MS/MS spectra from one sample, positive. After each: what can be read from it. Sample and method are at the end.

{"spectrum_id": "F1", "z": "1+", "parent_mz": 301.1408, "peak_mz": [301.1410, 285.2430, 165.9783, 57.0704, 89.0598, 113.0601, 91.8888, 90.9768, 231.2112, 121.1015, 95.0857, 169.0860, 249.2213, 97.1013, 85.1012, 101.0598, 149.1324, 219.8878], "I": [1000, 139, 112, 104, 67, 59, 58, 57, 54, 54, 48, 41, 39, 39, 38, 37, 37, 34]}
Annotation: Tentative composition C16H22NaO4+. This scan alone may not settle the call. Observed at 348 s.

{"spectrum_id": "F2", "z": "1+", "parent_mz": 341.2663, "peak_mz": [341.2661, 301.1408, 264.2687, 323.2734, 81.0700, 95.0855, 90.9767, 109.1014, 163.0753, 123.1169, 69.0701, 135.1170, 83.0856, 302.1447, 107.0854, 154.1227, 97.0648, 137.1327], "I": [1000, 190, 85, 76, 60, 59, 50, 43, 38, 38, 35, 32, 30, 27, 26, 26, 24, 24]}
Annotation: The ion is C18H38NaO4+. Another ion of the same compound would help confirm this. Observed at 348 s.

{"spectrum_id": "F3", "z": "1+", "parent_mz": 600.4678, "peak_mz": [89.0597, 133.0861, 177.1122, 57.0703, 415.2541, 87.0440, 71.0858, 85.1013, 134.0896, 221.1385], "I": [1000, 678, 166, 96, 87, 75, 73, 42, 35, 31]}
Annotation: Likely Polidocanol, CCCCCCCCCCCCOCCOCCOCCOCCOCCOCCOCCOCCOCCO or a close isomer (C30H62O10, [M+NH4]+). Likely class: Organooxygen compounds. (p = 0.85). Observed at 352 s.
Chance of each structure for C30H62O10 [M+NH4]+: Polidocanol, CCCCCCCCCCCCOCCOCCOCCOCCOCCOCCOCCOCCOCCO (0.85) | not listed (0.15)
Peak formulas, by exact mass: 57.0703 C4H9+ | 71.0858 C5H11+ | 85.1013 C6H13+ | 87.0440 C4H7O2+ | 89.0597 C4H9O2+ | 133.0861 C6H13O3+ | 177.1122 C8H17O4+ | 415.2541 C18H39O10+

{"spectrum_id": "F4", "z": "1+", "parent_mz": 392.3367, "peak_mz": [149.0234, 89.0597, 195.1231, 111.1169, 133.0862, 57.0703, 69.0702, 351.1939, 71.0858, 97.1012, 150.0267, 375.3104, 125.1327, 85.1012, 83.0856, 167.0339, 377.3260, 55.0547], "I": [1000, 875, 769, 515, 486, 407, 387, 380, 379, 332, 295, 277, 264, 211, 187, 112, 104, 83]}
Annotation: C21H46NO5+; most likely C21H42O5 as [M+NH4]+. No structure assigned. Likely class: Organooxygen compounds. (p = 0.91). Observed at 352 s.
Peak formulas, by exact mass: 55.0547 C4H7+ | 57.0703 C4H9+ | 69.0702 C5H9+ | 71.0858 C5H11+ | 83.0856 C6H11+ | 85.1012 C6H13+ | 97.1012 C7H13+ | 111.1169 C8H15+ | 125.1327 C9H17+ | 195.1231 C8H19O5+ | 375.3104 C21H43O5+ (loss of NH3)

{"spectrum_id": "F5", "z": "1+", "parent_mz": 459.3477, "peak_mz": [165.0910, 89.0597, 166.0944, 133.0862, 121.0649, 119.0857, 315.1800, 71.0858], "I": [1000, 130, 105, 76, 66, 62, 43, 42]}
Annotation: C29H47O4+; most likely C29H46O4 as [M+H]+. No structure assigned. Likely class: Prenol lipids. (p = 0.84). Observed at 353 s.
Peak formulas, by exact mass: 71.0858 C5H11+ | 119.0857 C9H11+ | 121.0649 C8H9O+ | 165.0910 C10H13O2+

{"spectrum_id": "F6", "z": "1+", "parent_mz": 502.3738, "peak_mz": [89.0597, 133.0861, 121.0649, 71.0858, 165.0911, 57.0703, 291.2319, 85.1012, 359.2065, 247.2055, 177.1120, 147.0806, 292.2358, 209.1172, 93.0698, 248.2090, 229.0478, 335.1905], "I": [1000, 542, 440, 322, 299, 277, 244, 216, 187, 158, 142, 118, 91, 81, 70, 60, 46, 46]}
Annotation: [M+NH4]+ of C27H48O7; a weak lead is CCCCCCCCCc1ccc(OCCOCCOCCOCCOCCOCCO)cc1 or something close to it. Likely class: Benzene and substituted derivatives. (p = 0.51). Observed at 353 s.
Chance of each structure for C27H48O7 [M+NH4]+: CCCCCCC(C)(C)c1ccc(OCCOCCOCCOCCOCCOCCO)cc1 (0.21) | CCCCCCCCCc1ccc(OCCOCCOCCOCCOCCOCCO)cc1 (0.14) | not listed (0.65)
Peak formulas, by exact mass: 57.0703 C4H9+ | 71.0858 C5H11+ | 85.1012 C6H13+ | 93.0698 C7H9+ | 121.0649 C8H9O+ | 147.0806 C10H11O+ | 165.0911 C10H13O2+ | 209.1172 C12H17O3+ | 247.2055 C17H27O+ | 359.2065 C18H31O7+

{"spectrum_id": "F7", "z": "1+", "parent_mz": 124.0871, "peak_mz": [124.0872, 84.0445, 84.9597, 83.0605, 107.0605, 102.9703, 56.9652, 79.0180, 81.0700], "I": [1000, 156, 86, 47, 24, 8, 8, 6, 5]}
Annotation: Tentative composition C6H10N3+. Observed at 354 s.

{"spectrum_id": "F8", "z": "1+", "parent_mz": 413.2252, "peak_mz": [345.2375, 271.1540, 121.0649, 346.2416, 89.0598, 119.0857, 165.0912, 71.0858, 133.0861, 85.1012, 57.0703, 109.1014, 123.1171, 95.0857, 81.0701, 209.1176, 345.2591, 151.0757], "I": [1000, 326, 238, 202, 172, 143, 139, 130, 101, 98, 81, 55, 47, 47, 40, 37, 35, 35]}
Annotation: By mass alone: 165.0912 C10H13O2+, 133.0861 C6H13O3+, 121.0649 C8H9O+, 119.0857 C9H11+, 109.1014 C8H13+, 89.0598 C4H9O2+, 85.1012 C6H13+, 71.0858 C5H11+, 57.0703 C4H9+. No confident formula. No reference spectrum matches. Observed at 356 s.

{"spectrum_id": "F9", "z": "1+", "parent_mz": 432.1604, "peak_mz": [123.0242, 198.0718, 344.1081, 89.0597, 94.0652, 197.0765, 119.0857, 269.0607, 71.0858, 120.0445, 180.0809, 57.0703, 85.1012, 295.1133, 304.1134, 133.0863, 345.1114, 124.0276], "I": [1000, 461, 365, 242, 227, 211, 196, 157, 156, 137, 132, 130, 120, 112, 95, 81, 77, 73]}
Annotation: C26H23FNO4+; most likely C26H22FNO4 as [M+H]+. No structure assigned. (p = 0.77). Observed at 358 s.
Chance of each structure: CC(C)C(=O)C1(C(=O)Nc2ccccc2)OC1(C(=O)c1ccc(F)cc1)c1ccccc1 as [M+H]+ (0.13) | CC(C)C1(O)OC(O)(c2ccc(F)cc2)C2(c3ccccc3)OC12C(=O)Nc1ccccc1 as [M+H-H2O]+ (0.03) | not listed (0.84)
Peak formulas, by exact mass: 57.0703 C4H9+ | 71.0858 C5H11+ | 85.1012 C6H13+ | 94.0652 C6H8N+ | 119.0857 C9H11+ | 120.0445 C7H6NO+ | 123.0242 C7H4FO+ | 180.0809 C13H10N+ | 197.0765 C14H10F+ | 198.0718 C13H9FN+ | 295.1133 C19H16FO2+ | 304.1134 C20H15FNO+

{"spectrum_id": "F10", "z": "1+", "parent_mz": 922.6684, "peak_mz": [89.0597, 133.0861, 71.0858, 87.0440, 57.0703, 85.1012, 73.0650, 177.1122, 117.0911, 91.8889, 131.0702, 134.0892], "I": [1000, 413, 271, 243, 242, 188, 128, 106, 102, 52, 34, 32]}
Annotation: [M+NH4]+ of C45H92O17; a weak lead is CCCCCCCCCCCCCOCCOCCOCCOCCOCCOCCOCCOCCOCCOCCOCCOCCOCCOCCOCCOCCO or something close to it. (p = 0.51). Observed at 359 s.
Chance of each structure for C45H92O17 [M+NH4]+: CCCCCCCCCCCCCOCCOCCOCCOCCOCCOCCOCCOCCOCCOCCOCCOCCOCCOCCOCCOCCO (0.33) | CC(C)CCCCCCCCCCOCCOCCOCCOCCOCCOCCOCCOCCOCCOCCOCCOCCOCCOCCOCCOCCO (0.09) | not listed (0.58)
Peak formulas, by exact mass: 57.0703 C4H9+ | 71.0858 C5H11+ | 73.0650 C4H9O+ | 85.1012 C6H13+ | 87.0440 C4H7O2+ | 89.0597 C4H9O2+ | 117.0911 C6H13O2+ | 133.0861 C6H13O3+ | 177.1122 C8H17O4+

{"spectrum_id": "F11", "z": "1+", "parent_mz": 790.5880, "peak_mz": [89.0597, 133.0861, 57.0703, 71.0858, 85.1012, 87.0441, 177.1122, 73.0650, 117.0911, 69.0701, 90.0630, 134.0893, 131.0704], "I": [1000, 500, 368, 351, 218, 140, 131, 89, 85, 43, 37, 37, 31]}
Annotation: C39H84NO14+; most likely C39H80O14 as [M+NH4]+. No structure assigned. Likely class: Organooxygen compounds. (p = 0.90). Observed at 360 s.
Chance of each structure for C39H80O14 [M+NH4]+: CCCCCCCCCCCCCOCCOCCOCCOCCOCCOCCOCCOCCOCCOCCOCCOCCOCCO (0.26) | CC(C)CCCCCCCCCCOCCOCCOCCOCCOCCOCCOCCOCCOCCOCCOCCOCCOCCO (0.05) | not listed (0.69)
Peak formulas, by exact mass: 57.0703 C4H9+ | 69.0701 C5H9+ | 71.0858 C5H11+ | 73.0650 C4H9O+ | 85.1012 C6H13+ | 87.0441 C4H7O2+ | 89.0597 C4H9O2+ | 117.0911 C6H13O2+ | 133.0861 C6H13O3+ | 177.1122 C8H17O4+

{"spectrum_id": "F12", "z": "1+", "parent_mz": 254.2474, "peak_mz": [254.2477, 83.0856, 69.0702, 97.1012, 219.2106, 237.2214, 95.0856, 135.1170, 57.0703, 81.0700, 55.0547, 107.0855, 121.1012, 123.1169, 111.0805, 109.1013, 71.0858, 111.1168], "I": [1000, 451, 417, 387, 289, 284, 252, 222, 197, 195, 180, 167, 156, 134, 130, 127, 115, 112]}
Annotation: C16H32NO+; most likely C16H31NO as [M+H]+. No structure assigned. Likely class: Fatty Acyls. (p = 0.75). Observed at 360 s.
Peak formulas, by exact mass: 55.0547 C4H7+ | 57.0703 C4H9+ | 69.0702 C5H9+ | 71.0858 C5H11+ | 81.0700 C6H9+ | 83.0856 C6H11+ | 95.0856 C7H11+ | 97.1012 C7H13+ | 107.0855 C8H11+ | 109.1013 C8H13+ | 111.0805 C7H11O+ | 111.1168 C8H15+ | 121.1012 C9H13+ | 123.1169 C9H15+ | 135.1170 C10H15+ | 219.2106 C16H27+ (loss of H2O + NH3) | 237.2214 C16H29O+ (loss of NH3) | 254.2477 C16H32NO+ (precursor)

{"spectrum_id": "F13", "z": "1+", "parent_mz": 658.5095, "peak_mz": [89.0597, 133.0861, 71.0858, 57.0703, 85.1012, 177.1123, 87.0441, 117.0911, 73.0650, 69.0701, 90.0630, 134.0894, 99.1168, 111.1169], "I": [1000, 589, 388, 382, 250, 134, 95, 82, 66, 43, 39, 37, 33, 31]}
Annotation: [M+NH4]+ of C33H68O11; a weak lead is C13-Alcohol-10-ethoxylate, CCCCCCCCCCCCCOCCOCCOCCOCCOCCOCCOCCOCCOCCOCCO or something close to it. Likely class: Organooxygen compounds. (p = 0.53). Observed at 360 s.
Chance of each structure for C33H68O11 [M+NH4]+: C13-Alcohol-10-ethoxylate, CCCCCCCCCCCCCOCCOCCOCCOCCOCCOCCOCCOCCOCCOCCO (0.38) | CC(C)CCCCCCCCCCOCCOCCOCCOCCOCCOCCOCCOCCOCCOCCO (0.04) | not listed (0.58)
Peak formulas, by exact mass: 57.0703 C4H9+ | 69.0701 C5H9+ | 71.0858 C5H11+ | 73.0650 C4H9O+ | 85.1012 C6H13+ | 87.0441 C4H7O2+ | 89.0597 C4H9O2+ | 117.0911 C6H13O2+ | 133.0861 C6H13O3+ | 177.1123 C8H17O4+

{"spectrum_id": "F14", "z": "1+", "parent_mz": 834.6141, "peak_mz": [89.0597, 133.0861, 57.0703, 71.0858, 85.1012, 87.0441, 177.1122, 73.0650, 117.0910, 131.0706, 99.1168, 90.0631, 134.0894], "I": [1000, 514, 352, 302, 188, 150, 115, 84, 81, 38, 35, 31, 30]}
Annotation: C41H88NO15+; most likely C41H84O15 as [M+NH4]+. No structure assigned. Likely class: Organooxygen compounds. (p = 0.83). Observed at 361 s.
Chance of each structure for C41H84O15 [M+NH4]+: CCCCCCCCCCCCCOCCOCCOCCOCCOCCOCCOCCOCCOCCOCCOCCOCCOCCOCCO (0.28) | CC(C)CCCCCCCCCCOCCOCCOCCOCCOCCOCCOCCOCCOCCOCCOCCOCCOCCOCCO (0.06) | not listed (0.66)
Peak formulas, by exact mass: 57.0703 C4H9+ | 71.0858 C5H11+ | 73.0650 C4H9O+ | 85.1012 C6H13+ | 87.0441 C4H7O2+ | 89.0597 C4H9O2+ | 117.0910 C6H13O2+ | 133.0861 C6H13O3+ | 177.1122 C8H17O4+

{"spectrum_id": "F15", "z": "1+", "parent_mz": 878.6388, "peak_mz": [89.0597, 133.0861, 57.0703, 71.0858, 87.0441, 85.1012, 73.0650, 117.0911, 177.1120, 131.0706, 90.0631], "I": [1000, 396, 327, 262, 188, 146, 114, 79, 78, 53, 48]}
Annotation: [M+NH4]+ of C43H88O16; a weak lead is CCCCCCCCCCCCCOCCOCCOCCOCCOCCOCCOCCOCCOCCOCCOCCOCCOCCOCCOCCO or something close to it. (p = 0.51). Observed at 361 s.
Chance of each structure for C43H88O16 [M+NH4]+: CCCCCCCCCCCCCOCCOCCOCCOCCOCCOCCOCCOCCOCCOCCOCCOCCOCCOCCOCCO (0.28) | CC(C)CCCCCCCCCCOCCOCCOCCOCCOCCOCCOCCOCCOCCOCCOCCOCCOCCOCCOCCO (0.07) | not listed (0.65)
Peak formulas, by exact mass: 57.0703 C4H9+ | 71.0858 C5H11+ | 73.0650 C4H9O+ | 85.1012 C6H13+ | 87.0441 C4H7O2+ | 89.0597 C4H9O2+ | 117.0911 C6H13O2+ | 131.0706 C6H11O3+ | 133.0861 C6H13O3+ | 177.1120 C8H17O4+

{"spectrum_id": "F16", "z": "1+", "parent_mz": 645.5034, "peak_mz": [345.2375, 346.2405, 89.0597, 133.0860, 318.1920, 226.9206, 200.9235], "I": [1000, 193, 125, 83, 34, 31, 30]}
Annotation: By mass alone: 133.0860 C6H13O3+, 89.0597 C4H9O2+. No confident formula. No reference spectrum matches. Observed at 361 s.

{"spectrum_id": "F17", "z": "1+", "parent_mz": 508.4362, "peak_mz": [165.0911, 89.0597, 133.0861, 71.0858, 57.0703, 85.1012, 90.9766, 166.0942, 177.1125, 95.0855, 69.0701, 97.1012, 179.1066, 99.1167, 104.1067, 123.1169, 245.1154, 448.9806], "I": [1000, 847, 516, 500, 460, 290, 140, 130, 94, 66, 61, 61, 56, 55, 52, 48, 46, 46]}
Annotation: Tentative composition C31H58NO4+. This spectrum alone may not be enough to confirm it. (p = 0.70). Observed at 362 s.
Peak formulas, by exact mass: 57.0703 C4H9+ | 69.0701 C5H9+ | 71.0858 C5H11+ | 85.1012 C6H13+ | 95.0855 C7H11+ | 97.1012 C7H13+ | 99.1167 C7H15+ | 123.1169 C9H15+ | 165.0911 C10H13O2+ | 179.1066 C11H15O2+

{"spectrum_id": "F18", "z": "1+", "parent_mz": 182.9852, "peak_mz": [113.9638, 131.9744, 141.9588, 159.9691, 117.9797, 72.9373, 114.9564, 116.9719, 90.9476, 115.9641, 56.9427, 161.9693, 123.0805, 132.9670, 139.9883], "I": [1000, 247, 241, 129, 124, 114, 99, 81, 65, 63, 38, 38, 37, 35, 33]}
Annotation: Reads as inorganic or metal-containing ion. (p = 0.80). Observed at 363 s.

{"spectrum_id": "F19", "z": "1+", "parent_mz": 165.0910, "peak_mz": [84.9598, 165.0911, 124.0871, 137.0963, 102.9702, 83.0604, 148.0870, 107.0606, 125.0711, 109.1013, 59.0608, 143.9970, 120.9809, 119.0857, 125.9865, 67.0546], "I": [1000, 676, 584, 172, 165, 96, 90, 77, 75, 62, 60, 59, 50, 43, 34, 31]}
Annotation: C10H13O2+; most likely C10H12O2 as [M+H]+. No structure assigned. Observed at 364 s.

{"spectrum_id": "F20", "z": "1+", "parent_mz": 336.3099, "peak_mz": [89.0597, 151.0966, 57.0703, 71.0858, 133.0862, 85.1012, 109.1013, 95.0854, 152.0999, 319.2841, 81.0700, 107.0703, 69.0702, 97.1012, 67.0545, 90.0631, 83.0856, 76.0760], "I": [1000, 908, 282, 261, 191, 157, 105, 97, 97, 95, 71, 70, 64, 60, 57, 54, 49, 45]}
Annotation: Likely Triethylene Glycol Monododecyl Ether, CCCCCCCCCCCCOCCOCCOCCO or a close isomer (C18H38O4, [M+NH4]+). Likely class: Organooxygen compounds. (p = 0.77). Observed at 365 s.
Chance of each structure for C18H38O4 [M+NH4]+: Triethylene Glycol Monododecyl Ether, CCCCCCCCCCCCOCCOCCOCCO (0.77) | 2-[2-[2-(10-methylundecoxy)ethoxy]ethoxy]ethanol, CC(C)CCCCCCCCCOCCOCCOCCO (0.03) | not listed (0.20)
Peak formulas, by exact mass: 57.0703 C4H9+ | 67.0545 C5H7+ | 69.0702 C5H9+ | 71.0858 C5H11+ | 81.0700 C6H9+ | 83.0856 C6H11+ | 85.1012 C6H13+ | 95.0854 C7H11+ | 97.1012 C7H13+ | 107.0703 C4H11O3+ | 109.1013 C8H13+ | 151.0966 C6H15O4+ | 319.2841 C18H39O4+ (loss of NH3)

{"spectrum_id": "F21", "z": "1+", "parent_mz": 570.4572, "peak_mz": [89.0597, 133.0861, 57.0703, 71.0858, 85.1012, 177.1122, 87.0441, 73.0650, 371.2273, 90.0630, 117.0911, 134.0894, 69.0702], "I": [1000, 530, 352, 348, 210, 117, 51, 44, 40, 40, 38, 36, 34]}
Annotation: [M+NH4]+ of C29H60O9; a weak lead is CCCCCCCCCCCCCOCCOCCOCCOCCOCCOCCOCCOCCO or something close to it. Likely class: Organooxygen compounds. (p = 0.52). Observed at 365 s.
Chance of each structure for C29H60O9 [M+NH4]+: CCCCCCCCCCCCCOCCOCCOCCOCCOCCOCCOCCOCCO (0.41) | CC(C)CCCCCCCCCCOCCOCCOCCOCCOCCOCCOCCOCCO (0.10) | not listed (0.49)
Peak formulas, by exact mass: 57.0703 C4H9+ | 71.0858 C5H11+ | 73.0650 C4H9O+ | 85.1012 C6H13+ | 87.0441 C4H7O2+ | 89.0597 C4H9O2+ | 133.0861 C6H13O3+ | 177.1122 C8H17O4+

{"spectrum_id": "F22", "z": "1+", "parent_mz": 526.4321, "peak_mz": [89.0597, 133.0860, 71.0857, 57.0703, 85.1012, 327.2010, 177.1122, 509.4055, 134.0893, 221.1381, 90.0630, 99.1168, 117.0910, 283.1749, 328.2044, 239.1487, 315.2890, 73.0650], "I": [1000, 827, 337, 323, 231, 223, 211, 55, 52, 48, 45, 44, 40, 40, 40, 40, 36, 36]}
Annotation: [M+NH4]+ of C27H56O8; a weak lead is CCCCCCCCCCCCCOCCOCCOCCOCCOCCOCCOCCO or something close to it. Likely class: Organooxygen compounds. (p = 0.69). Observed at 366 s.
Chance of each structure for C27H56O8 [M+NH4]+: CCCCCCCCCCCCCOCCOCCOCCOCCOCCOCCOCCO (0.69) | CC(C)CCCCCCCCCCOCCOCCOCCOCCOCCOCCOCCO (0.04) | not listed (0.27)
Peak formulas, by exact mass: 57.0703 C4H9+ | 71.0857 C5H11+ | 85.1012 C6H13+ | 99.1168 C7H15+ | 117.0910 C6H13O2+ | 283.1749 C12H27O7+ | 327.2010 C14H31O8+ | 509.4055 C27H57O8+ (loss of NH3)

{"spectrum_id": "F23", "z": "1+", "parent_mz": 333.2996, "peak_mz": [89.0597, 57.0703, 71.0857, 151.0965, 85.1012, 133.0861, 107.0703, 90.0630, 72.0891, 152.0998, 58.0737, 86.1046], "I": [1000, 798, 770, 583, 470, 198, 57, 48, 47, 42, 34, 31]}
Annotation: [M+H]+ of C19H40O4; a weak lead is 2-[2-(2-tridecoxyethoxy)ethoxy]ethanol, CCCCCCCCCCCCCOCCOCCOCCO or something close to it. Likely class: Organooxygen compounds. (p = 0.65). Observed at 368 s.
Chance of each structure for C19H40O4 [M+H]+: 2-[2-(2-tridecoxyethoxy)ethoxy]ethanol, CCCCCCCCCCCCCOCCOCCOCCO (0.65) | 2-[2-[2-(11-methyldodecoxy)ethoxy]ethoxy]ethanol, CC(C)CCCCCCCCCCOCCOCCOCCO (0.04) | not listed (0.31)
Peak formulas, by exact mass: 57.0703 C4H9+ | 71.0857 C5H11+ | 85.1012 C6H13+ | 107.0703 C4H11O3+ | 151.0965 C6H15O4+

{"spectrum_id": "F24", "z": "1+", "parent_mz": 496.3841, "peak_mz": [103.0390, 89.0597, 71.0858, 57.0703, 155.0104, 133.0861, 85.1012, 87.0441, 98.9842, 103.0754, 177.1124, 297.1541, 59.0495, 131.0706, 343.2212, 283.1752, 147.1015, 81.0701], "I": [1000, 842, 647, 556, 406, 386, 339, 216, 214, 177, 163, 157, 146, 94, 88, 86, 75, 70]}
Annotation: [M+NH4]+ of C25H50O8; a weak lead is CCCCCCCCCCCCCOCCOCCOCCOCCOCCOCC(=O)O or something close to it. Likely class: Carboxylic acids and derivatives. (p = 0.57). Observed at 368 s.
Chance of each structure for C25H50O8 [M+NH4]+: CCCCCCCCCCCCCOCCOCCOCCOCCOCCOCC(=O)O (0.57) | not listed (0.43)
Peak formulas, by exact mass: 57.0703 C4H9+ | 59.0495 C3H7O+ | 71.0858 C5H11+ | 81.0701 C6H9+ | 85.1012 C6H13+ | 87.0441 C4H7O2+ | 89.0597 C4H9O2+ | 103.0390 C4H7O3+ | 103.0754 C5H11O2+ | 131.0706 C6H11O3+ | 133.0861 C6H13O3+ | 147.1015 C7H15O3+ | 177.1124 C8H17O4+ | 283.1752 C12H27O7+ | 297.1541 C12H25O8+

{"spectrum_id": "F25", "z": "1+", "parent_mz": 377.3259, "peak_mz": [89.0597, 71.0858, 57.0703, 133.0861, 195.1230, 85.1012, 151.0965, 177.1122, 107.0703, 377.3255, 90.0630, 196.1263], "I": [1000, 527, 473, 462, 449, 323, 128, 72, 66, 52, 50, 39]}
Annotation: [M+H]+ of C21H44O5; a weak lead is 2-[2-[2-(2-tridecoxyethoxy)ethoxy]ethoxy]ethanol, CCCCCCCCCCCCCOCCOCCOCCOCCO or something close to it. Likely class: Organooxygen compounds. (p = 0.58). Observed at 369 s.
Chance of each structure for C21H44O5 [M+H]+: 2-[2-[2-(2-tridecoxyethoxy)ethoxy]ethoxy]ethanol, CCCCCCCCCCCCCOCCOCCOCCOCCO (0.58) | not listed (0.42)
Peak formulas, by exact mass: 57.0703 C4H9+ | 71.0858 C5H11+ | 85.1012 C6H13+ | 107.0703 C4H11O3+ | 151.0965 C6H15O4+ | 195.1230 C8H19O5+ | 377.3255 C21H45O5+ (precursor)

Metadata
Species: Homo sapiens
Acquired on: Q Exactive
Material: stool
Method: positive mode, Q Exactive
Clinical group: schizophrenia
Project: Schizophrenia and aging study
